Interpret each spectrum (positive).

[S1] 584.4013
strong (>30%): 241.180 [C14H25O3+]
medium (5-30%): 89.060 [C4H9O2+] 297.122 129.091 [C7H13O2+] 298.126 133.086 242.183 95.085 [C7H11+] 85.065 [C5H9O+]
weak (<5%): 199.021
ID: Ion C28H58NO11+, likely [M+NH4]+ of C28H54O11; structure open. A better scan would help confirm this. RT = 5.2 min

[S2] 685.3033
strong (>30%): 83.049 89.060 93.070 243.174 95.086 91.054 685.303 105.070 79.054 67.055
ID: Low-mass fragments fit 105.070 C8H9+, 95.086 C7H11+, 93.070 C7H9+, 91.054 C7H7+, 89.060 C4H9O2+, 83.049 C5H7O+, 79.054 C6H7+, 67.055 C5H7+. Possible markers: 91.054 (benzyl or tropylium), 89.060 (polyethylene glycol unit). Ranked ion formulas (unconfirmed): C33H49O15+, score 0.25; C28H49N2O17+, score 0.12; C26H54O18P+, score 0.11. RT = 5.2 min

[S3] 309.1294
strong (>30%): 309.131 [precursor]
medium (5-30%): 249.110 [C12H18NaO4+ (loss of C2H4O2)] 121.101 [C9H13+] 149.096 [C10H13O+] 107.085 [C8H11+] 249.146 93.070 [C7H9+] 227.128 [C12H19O4+ (loss of C2H3NaO2)] 81.070 [C6H9+] 123.080 [C8H11O+]
ID: Ion C14H22NaO6+, likely [M+Na]+ of C14H22O6; structure open. RT = 5.2 min

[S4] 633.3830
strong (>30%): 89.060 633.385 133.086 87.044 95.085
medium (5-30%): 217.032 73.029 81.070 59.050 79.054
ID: Low-mass fragments fit 95.085 C7H11+, 89.060 C4H9O2+, 87.044 C4H7O2+, 81.070 C6H9+, 79.054 C6H7+, 73.029 C3H5O2+, 59.050 C3H7O+. Possible markers: 89.060 (polyethylene glycol unit). RT = 5.2 min

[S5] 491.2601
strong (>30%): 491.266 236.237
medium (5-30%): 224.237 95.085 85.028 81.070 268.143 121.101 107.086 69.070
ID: Low-mass fragments fit 121.101 C9H13+, 107.086 C8H11+, 95.085 C7H11+, 85.028 C4H5O2+, 81.070 C6H9+, 69.070 C5H9+. Ranked ion formulas (unconfirmed): C22H39N2O10+, score 0.22. RT = 5.2 min

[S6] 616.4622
strong (>30%): 59.050 [C3H7O+] 117.091 [C6H13O2+]
medium (5-30%): 175.133 [C9H19O3+] 57.034 [C3H5O+] 115.075 [C6H11O2+]
weak (<5%): 233.175 [C12H25O4+] 447.347 99.080 101.096
ID: [M+NH4]+ of C30H62O11, probably PPG (10), CC(O)COC(C)COC(C)COC(C)COC(C)COC(C)COC(C)COC(C)COC(C)COC(C)CO. Likely class: Organooxygen compounds. RT = 5.2 min.
Candidates for C30H62O11 [M+NH4]+, with the chance of each: PPG (10), CC(O)COC(C)COC(C)COC(C)COC(C)COC(C)COC(C)COC(C)COC(C)COC(C)CO 81% | CC(O)COC(C)COC(C)COC(C)COC(C)COCC(C)OCC(C)OCC(C)OCC(C)OCC(C)O 6% | not listed 13%

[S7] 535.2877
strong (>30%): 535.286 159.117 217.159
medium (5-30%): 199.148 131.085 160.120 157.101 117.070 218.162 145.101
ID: Low-mass fragments fit 159.117 C12H15+, 157.101 C12H13+, 145.101 C11H13+, 131.085 C10H11+, 117.070 C9H9+. RT = 5.2 min

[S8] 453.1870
strong (>30%): 453.188 [precursor] 171.138 [C10H19O2+]
medium (5-30%): 241.180 [C14H25O3+] 89.060 333.167 [C17H26NaO5+] 393.187
weak (<5%): 242.183 95.085 [C7H11+] 157.122 [C9H17O2+] 57.070 [C4H9+]
ID: Best ion formula, uncertain: C24H30NaO7+. This ion alone may not settle the call. RT = 5.2 min

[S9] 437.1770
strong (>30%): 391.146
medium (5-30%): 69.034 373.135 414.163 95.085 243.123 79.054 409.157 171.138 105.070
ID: Low-mass fragments fit 171.138 C10H19O2+, 105.070 C8H9+, 95.085 C7H11+, 79.054 C6H7+, 69.034 C4H5O+. RT = 5.3 min

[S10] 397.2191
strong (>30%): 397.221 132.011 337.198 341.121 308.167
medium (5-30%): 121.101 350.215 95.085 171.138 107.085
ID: Neutral losses: C2H4O2 to 337.198. Low-mass fragments fit 171.138 C10H19O2+, 121.101 C9H13+, 107.085 C8H11+, 95.085 C7H11+. RT = 5.3 min

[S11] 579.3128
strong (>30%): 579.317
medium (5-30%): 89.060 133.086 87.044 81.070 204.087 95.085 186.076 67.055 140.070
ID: Low-mass fragments fit 140.070 C7H10NO2+, 95.085 C7H11+, 89.060 C4H9O2+, 87.044 C4H7O2+, 81.070 C6H9+, 67.055 C5H7+. Possible markers: 89.060 (polyethylene glycol unit). Ranked ion formulas (unconfirmed): C26H47N2O12+, score 0.22. RT = 5.3 min

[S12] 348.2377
strong (>30%): 171.138 [C10H19O2+] 163.148 [C12H19+] 57.070 [C4H9+] 81.070 [C6H9+] 144.071 181.158 [C12H21O+] 119.085 [C9H11+] 241.180 [C14H25O3+] 173.096 [C12H13O+]
medium (5-30%): 166.084
ID: Ion C17H34NO6+, likely [M+NH4]+ of C17H30O6; structure open. RT = 5.3 min

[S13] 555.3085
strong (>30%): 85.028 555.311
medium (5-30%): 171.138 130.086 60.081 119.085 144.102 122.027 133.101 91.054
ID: Ranked ion formulas (unconfirmed): C28H47N2O7S+, score 0.53. Under C28H47N2O7S+: assigned ions: 171.138 C10H19O2+, 144.102 C7H14NO2+, 130.086 C6H12NO2+, 122.027 C3H8NO2S+, 119.085 C9H11+, 91.054 C7H7+, 85.028 C4H5O2+, 60.081 C3H10N+. RT = 5.3 min

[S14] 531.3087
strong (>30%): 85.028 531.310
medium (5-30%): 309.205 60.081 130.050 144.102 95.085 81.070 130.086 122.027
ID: Ranked ion formulas (unconfirmed): C26H47N2O7S+, score 0.64. Under C26H47N2O7S+: fragment formulas: 309.205 C18H29O4+, 144.102 C7H14NO2+, 130.086 C6H12NO2+, 130.050 C5H8NO3+, 122.027 C3H8NO2S+, 95.085 C7H11+, 85.028 C4H5O2+, 81.070 C6H9+, 60.081 C3H10N+. RT = 5.3 min

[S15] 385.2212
strong (>30%): 343.131 147.117 [C11H15+] 344.135 85.028 [C4H5O2+]
medium (5-30%): 121.101 [C9H13+] 81.070 [C6H9+] 187.148 [C14H19+] 119.085 [C9H11+] 95.085 [C7H11+] 145.101 [C11H13+]
ID: Ion C20H33O7+, likely [M+H]+ of C20H32O7; structure open. RT = 5.3 min

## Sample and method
Sample origin: Homo sapiens
Acquired on: Q Exactive
Study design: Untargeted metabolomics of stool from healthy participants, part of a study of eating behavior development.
Method: C18 RP-UHPLC, Q Exactive, positive mode
Extract: ethanol-water (9:1)
Clinical group: healthy
Material: stool
Study: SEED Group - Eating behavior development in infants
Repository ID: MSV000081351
